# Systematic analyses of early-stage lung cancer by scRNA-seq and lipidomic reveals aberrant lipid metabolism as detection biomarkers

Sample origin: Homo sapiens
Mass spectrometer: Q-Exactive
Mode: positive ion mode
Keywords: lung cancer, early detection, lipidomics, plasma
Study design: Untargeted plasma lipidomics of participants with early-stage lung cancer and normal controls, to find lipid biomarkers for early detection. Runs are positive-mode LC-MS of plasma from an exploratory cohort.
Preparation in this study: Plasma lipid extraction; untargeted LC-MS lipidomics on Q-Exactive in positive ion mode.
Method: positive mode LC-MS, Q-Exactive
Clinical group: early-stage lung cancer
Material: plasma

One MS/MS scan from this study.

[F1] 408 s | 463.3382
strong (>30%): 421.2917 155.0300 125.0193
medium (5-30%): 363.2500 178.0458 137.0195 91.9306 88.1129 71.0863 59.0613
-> Precursor loses C3H6 to 421.2917. Small ions: 88.1129 C5H14N+, 71.0863 C5H11+, 59.0613 C2H7N2+.
